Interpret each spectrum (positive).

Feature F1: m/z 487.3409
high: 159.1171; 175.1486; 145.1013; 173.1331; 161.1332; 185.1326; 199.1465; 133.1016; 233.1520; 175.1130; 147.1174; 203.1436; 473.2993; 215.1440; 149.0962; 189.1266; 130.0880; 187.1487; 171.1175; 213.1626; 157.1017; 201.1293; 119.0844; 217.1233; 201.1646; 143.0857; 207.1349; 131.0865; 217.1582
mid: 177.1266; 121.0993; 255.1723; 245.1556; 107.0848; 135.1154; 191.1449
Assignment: Ion C30H47O5+, likely [M+H]+ of C30H46O5; structure open. Eluted at 2.5 min.
Chance of each structure for C30H46O5 [M+H]+: 11-Anhydro-16-oxoalisol A, CC(CC(O)C(O)C(C)(C)O)C1=C2C=CC3C4(C)CCC(=O)C(C)(C)C4CCC3(C)C2(C)CC1=O (6%); actinidic acid, C=C1CCC2(C(=O)O)CCC3(C)C(=CCC4C5(C)CC(O)C(O)C(C)(CO)C5CCC43C)C2C1C (5%); other (89%)
Fragment ions: 107.0848: C8H11+; 131.0865: C10H11+; 133.1016: C10H13+; 143.0857: C11H11+; 145.1013: C11H13+; 147.1174: C11H15+; 149.0962: C10H13O+; 157.1017: C12H13+; 159.1171: C12H15+; 161.1332: C12H17+; 171.1175: C13H15+; 173.1331: C13H17+; 175.1486: C13H19+; 177.1266: C12H17O+; 185.1326: C14H17+; 187.1487: C14H19+; 189.1266: C13H17O+; 201.1646: C15H21+; 203.1436: C14H19O+; 213.1626: C16H21+; 215.1440: C15H19O+; 217.1233: C14H17O2+; 217.1582: C15H21O+

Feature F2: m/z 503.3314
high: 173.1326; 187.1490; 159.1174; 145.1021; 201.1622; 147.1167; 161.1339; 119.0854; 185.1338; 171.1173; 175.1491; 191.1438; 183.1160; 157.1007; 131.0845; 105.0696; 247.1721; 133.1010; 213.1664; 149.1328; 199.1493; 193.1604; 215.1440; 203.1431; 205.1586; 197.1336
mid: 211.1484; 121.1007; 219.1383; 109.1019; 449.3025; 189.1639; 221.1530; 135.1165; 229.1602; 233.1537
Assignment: Low-mass fragments fit 173.1326 C13H17+, 171.1173 C13H15+, 159.1174 C12H15+, 157.1007 C12H13+, 149.1328 C11H17+, 147.1167 C11H15+, 145.1021 C11H13+, 135.1165 C10H15+, 133.1010 C10H13+, 121.1007 C9H13+, 119.0854 C9H11+, 109.1019 C8H13+, 105.0696 C8H9+. Formula: undetermined. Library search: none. Eluted at 2.5 min.

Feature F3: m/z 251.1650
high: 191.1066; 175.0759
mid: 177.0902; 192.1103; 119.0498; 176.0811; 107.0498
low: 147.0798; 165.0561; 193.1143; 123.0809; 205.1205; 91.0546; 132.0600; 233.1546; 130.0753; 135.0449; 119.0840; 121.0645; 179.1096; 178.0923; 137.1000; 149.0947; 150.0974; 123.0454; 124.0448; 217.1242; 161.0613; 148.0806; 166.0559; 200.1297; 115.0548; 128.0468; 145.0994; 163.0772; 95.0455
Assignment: Ion C15H23O3+, likely [M+H]+ of C15H22O3; structure open. Eluted at 3.2 min.
Fragment ions: 91.0546: C7H7+; 107.0498: C7H7O+; 119.0498: C8H7O+; 121.0645: C8H9O+; 123.0809: C8H11O+; 135.0449: C8H7O2+; 147.0798: C10H11O+; 177.0902: C11H13O2+ (C4H10O lost); 191.1066: C12H15O2+ (C3H8O lost); 233.1546: C15H21O2+ (H2O lost)

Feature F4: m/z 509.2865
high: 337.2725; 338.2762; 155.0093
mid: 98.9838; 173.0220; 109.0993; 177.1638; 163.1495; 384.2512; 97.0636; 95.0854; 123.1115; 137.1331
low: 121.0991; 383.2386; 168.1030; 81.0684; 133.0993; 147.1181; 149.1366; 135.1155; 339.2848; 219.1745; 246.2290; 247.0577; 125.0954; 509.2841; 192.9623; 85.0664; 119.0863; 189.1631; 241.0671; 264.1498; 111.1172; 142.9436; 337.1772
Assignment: Ion formula probably C29H42NaO6+. Eluted at 3.5 min.

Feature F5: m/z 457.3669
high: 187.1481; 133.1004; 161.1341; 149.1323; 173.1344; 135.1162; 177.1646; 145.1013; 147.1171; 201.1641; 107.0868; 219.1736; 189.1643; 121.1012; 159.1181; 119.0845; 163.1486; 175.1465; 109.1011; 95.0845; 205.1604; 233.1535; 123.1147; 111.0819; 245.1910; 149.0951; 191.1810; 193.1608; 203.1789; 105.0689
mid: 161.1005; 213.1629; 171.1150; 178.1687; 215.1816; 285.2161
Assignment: Ion C30H49O3+, likely [M+H]+ of C30H48O3; structure open. Likely class: Prenol lipids. Eluted at 3.7 min.
Fragment ions: 105.0689: C8H9+; 109.1011: C8H13+; 121.1012: C9H13+; 133.1004: C10H13+; 135.1162: C10H15+; 145.1013: C11H13+; 147.1171: C11H15+; 149.1323: C11H17+; 163.1486: C12H19+; 177.1646: C13H21+; 187.1481: C14H19+; 189.1643: C14H21+; 201.1641: C15H21+; 203.1789: C15H23+; 213.1629: C16H21+; 219.1736: C15H23O+; 233.1535: C15H21O2+; 245.1910: C17H25O+

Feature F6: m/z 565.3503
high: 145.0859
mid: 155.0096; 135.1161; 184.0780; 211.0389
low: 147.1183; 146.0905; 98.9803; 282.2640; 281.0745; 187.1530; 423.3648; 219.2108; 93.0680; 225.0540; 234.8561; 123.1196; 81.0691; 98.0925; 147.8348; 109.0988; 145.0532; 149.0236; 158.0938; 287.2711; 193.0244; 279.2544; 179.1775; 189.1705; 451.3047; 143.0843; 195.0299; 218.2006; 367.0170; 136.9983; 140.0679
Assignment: Ion formula probably C28H54O9P+. Eluted at 5.5 min.
Fragment ions: 81.0691: C6H9+; 135.1161: C10H15+; 145.0859: C7H13O3+; 149.0236: C8H5O3+; 155.0096: C3H8O5P+; 195.0299: C9H7O5+; 211.0389: C13H7O3+; 219.2108: C16H27+; 225.0540: C14H9O3+; 451.3047: C26H43O6+

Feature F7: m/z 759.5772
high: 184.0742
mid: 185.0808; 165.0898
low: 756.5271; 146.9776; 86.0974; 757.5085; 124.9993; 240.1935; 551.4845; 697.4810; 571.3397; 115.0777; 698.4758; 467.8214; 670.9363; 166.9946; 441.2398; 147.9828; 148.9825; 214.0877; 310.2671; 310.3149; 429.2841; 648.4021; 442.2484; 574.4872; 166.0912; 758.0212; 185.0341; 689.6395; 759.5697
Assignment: Probably PC 34:2, C42H80NO8P, as [M+H]+. What was isolated is the M+1 isotope of that ion. Eluted at 7.4 min.

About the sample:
Organism or sample type: Mus musculus
Acquired on: impact
Study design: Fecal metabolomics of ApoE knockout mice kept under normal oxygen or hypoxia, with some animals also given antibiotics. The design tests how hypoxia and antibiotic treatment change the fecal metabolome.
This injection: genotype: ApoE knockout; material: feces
Project: ApoE-Knockout Mice Hypoxia Antibiotics
Repository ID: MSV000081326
